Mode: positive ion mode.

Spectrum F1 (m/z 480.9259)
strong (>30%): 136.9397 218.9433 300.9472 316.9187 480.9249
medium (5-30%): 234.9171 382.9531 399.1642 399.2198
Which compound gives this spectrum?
Reads as inorganic or metal-containing ion. Elutes at 0.4 min.

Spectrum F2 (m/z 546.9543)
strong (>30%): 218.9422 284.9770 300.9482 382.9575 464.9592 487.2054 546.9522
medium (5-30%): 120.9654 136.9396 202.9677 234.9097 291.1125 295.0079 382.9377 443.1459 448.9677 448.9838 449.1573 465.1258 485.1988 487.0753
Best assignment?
Reads as inorganic or metal-containing ion. A better scan would help confirm this. Elutes at 0.4 min.

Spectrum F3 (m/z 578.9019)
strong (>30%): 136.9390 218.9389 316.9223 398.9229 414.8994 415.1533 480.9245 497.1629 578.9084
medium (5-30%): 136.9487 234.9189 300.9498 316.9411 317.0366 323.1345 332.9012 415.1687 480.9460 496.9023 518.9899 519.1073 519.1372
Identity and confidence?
Reads as inorganic or metal-containing ion. Elutes at 0.4 min.

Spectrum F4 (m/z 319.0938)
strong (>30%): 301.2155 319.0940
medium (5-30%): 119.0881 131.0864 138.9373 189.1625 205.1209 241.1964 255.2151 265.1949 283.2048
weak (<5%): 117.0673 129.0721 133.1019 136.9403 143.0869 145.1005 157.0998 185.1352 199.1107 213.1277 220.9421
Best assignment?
Low-mass fragments fit 133.1019 C10H13+, 131.0864 C10H11+. Elutes at 0.5 min.

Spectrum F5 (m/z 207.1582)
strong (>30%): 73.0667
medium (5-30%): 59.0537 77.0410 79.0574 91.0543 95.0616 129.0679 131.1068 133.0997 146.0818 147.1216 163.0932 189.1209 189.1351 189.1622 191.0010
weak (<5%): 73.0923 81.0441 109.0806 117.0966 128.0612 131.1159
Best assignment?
Unassigned. Elutes at 0.5 min.

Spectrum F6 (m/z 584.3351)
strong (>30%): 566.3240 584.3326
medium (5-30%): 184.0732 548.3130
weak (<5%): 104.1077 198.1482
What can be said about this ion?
A weak lead: LPC 22:6;O, C30H50NO8P, [M+H]+. Elutes at 0.5 min.
Peaks: 104.1077 = C5H14NO+; 184.0732 = C5H15NO4P+; 548.3130 = C30H47NO6P+ loss of 2 H2O; 566.3240 = C30H49NO7P+ loss of H2O; 584.3326 = C30H51NO8P+ precursor

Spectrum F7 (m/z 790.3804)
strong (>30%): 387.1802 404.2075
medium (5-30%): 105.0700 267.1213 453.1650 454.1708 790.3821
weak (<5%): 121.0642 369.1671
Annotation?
C44H56NO12+; most likely C22H26O6 as [2M+NH4]+. No structure assigned. Another ion of the same compound would help confirm this. Elutes at 0.5 min.
Peaks: 105.0700 = C8H9+; 267.1213 = C14H19O5+; 387.1802 = C22H27O6+; 404.2075 = C22H30NO6+; 454.1708 = C21H28NO10+; 790.3821 = C44H56NO12+ precursor

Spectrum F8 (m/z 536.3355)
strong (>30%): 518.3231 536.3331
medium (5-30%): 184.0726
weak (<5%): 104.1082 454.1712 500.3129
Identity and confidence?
C26H51NO8P+; most likely C26H50NO8P as [M+H]+. No structure assigned. Class: Glycerophospholipids. Elutes at 0.5 min.
Peaks: 104.1082 = C5H14NO+; 184.0726 = C5H15NO4P+; 500.3129 = C26H47NO6P+ loss of 2 H2O; 518.3231 = C26H49NO7P+ loss of H2O; 536.3331 = C26H51NO8P+ precursor

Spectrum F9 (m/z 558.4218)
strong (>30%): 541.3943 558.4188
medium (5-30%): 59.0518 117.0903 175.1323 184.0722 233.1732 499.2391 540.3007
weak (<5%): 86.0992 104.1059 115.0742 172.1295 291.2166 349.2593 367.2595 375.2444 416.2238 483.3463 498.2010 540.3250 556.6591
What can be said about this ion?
[M+NH4]+ of C27H56O10; best candidate, uncertain: PPG (9), CC(O)COC(C)COC(C)COC(C)COC(C)COC(C)COC(C)COC(C)COC(C)CO. Elutes at 0.6 min.
Chance of each structure for C27H56O10 [M+NH4]+: PPG (9), CC(O)COC(C)COC(C)COC(C)COC(C)COC(C)COC(C)COC(C)COC(C)CO 0.68; not listed 0.32
Peaks: 117.0903 = C6H13O2+; 175.1323 = C9H19O3+; 184.0722 = C9H12O4+•; 233.1732 = C12H25O4+; 291.2166 = C15H31O5+; 541.3943 = C27H57O10+ loss of NH3; 558.4188 = C27H60NO10+ precursor

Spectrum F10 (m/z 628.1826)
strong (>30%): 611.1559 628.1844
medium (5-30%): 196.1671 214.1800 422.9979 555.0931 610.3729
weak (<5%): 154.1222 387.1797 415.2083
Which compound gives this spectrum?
Precursor loses NH3 to 611.1559. Formula candidates: C32H31NNaO11+, score 0.13. Elutes at 0.6 min.

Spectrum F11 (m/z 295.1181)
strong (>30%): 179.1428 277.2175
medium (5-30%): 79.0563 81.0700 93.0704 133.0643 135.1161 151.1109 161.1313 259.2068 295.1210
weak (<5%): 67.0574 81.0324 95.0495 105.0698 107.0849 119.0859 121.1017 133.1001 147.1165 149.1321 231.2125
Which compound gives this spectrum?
Precursor loses C6H10O5 to 133.0643. Low-mass fragments fit 93.0704 C7H9+, 81.0700 C6H9+. Elutes at 0.7 min.

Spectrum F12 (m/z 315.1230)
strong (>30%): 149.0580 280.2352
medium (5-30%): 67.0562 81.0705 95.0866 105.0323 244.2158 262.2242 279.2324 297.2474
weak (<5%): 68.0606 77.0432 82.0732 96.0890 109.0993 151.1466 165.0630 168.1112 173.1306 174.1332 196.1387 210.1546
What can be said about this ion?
The ion is C18H19O5+. A better scan would help confirm this. Much of the strong signal is not assigned to this ion. Elutes at 0.7 min.

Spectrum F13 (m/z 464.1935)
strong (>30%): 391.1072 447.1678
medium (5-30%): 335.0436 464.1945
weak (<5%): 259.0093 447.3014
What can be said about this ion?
Precursor loses NH3 to 447.1678. Formula candidates: C20H34NO9S+, score 0.64. Top candidate: [M+NH4]+ of C20H30O9S. If C20H34NO9S+: main product ions: 447.1678 C20H31O9S+, 391.1072 C16H23O9S+, 335.0436 C12H15O9S+, 259.0093 C9H7O9+. Elutes at 0.7 min.

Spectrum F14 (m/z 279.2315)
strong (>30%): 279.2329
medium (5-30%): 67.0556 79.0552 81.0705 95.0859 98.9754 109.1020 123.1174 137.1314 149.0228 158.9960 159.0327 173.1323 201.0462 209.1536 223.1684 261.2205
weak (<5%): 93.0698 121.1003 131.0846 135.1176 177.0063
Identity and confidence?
The ion is C18H31O2+. Class: Fatty Acyls. Elutes at 0.7 min.
Peaks: 79.0552 = C6H7+; 81.0705 = C6H9+; 93.0698 = C7H9+; 95.0859 = C7H11+; 109.1020 = C8H13+; 121.1003 = C9H13+; 123.1174 = C9H15+; 131.0846 = C10H11+; 135.1176 = C10H15+; 209.1536 = C13H21O2+ loss of C5H10; 223.1684 = C14H23O2+ loss of C4H8; 261.2205 = C18H29O+ loss of H2O; 279.2329 = C18H31O2+ precursor

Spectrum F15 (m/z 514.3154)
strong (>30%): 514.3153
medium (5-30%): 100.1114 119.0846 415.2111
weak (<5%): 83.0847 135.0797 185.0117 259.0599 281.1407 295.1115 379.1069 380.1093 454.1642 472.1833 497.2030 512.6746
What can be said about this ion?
Low-mass fragments fit 100.1114 C6H14N+, 83.0847 C6H11+. Formula candidates: C30H44NO6+, score 0.44. Elutes at 0.7 min.

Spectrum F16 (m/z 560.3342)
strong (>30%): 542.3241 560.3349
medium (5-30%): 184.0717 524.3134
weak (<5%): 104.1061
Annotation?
Likely the lipid LPC 20:4;O (C28H50NO8P, [M+H]+). A better scan would help confirm this. Elutes at 0.7 min.
Peaks: 104.1061 = C5H14NO+; 524.3134 = C28H47NO6P+ loss of 2 H2O; 542.3241 = C28H49NO7P+ loss of H2O; 560.3349 = C28H51NO8P+ precursor

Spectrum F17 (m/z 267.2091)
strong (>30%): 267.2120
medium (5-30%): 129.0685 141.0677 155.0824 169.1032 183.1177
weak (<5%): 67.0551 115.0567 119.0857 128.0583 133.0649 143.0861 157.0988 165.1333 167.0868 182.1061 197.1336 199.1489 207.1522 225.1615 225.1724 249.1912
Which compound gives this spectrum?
The ion is C20H27+. A better scan would help confirm this. Elutes at 0.8 min.

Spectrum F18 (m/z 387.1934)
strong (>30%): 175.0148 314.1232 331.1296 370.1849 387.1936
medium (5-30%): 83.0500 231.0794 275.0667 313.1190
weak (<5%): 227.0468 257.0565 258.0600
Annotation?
Precursor loses C4H8 to 331.1296. Low-mass fragments fit 83.0500 C5H7O+. Elutes at 0.8 min.

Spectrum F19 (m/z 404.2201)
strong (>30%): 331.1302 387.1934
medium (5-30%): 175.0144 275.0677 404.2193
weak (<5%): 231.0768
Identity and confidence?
Reads as metal adduct ion. Elutes at 0.8 min.

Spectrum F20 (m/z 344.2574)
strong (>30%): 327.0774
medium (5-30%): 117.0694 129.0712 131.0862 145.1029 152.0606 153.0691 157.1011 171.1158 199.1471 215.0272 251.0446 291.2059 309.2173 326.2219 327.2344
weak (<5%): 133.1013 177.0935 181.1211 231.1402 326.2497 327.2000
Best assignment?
The ion is C22H34NO2+. Elutes at 0.8 min.

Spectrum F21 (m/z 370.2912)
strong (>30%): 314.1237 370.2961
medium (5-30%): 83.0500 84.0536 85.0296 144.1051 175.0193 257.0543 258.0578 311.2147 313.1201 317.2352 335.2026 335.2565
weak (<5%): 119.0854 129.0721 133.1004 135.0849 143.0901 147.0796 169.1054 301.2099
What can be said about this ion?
Low-mass fragments fit 85.0296 C4H5O2+, 83.0500 C5H7O+. Elutes at 0.8 min.

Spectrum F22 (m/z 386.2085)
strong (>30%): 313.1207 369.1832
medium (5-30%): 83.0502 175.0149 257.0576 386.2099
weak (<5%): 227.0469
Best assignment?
Tentative composition C19H33NO5P+. Elutes at 0.8 min.
Peaks: 83.0502 = C5H7O+; 175.0149 = C6H8O4P+; 257.0576 = C11H14O5P+; 313.1207 = C15H22O5P+ loss of C4H11N; 369.1832 = C19H30O5P+ loss of NH3; 386.2099 = C19H33NO5P+ precursor

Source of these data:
Organism: Rattus norvegicus
Material: plasma
Method: reversed phase LC-QTOF
Feeding state: Fast
Genotype: low capacity runner
Treatment: ad libitum feeding
Time: 52 weeks of diet
Title: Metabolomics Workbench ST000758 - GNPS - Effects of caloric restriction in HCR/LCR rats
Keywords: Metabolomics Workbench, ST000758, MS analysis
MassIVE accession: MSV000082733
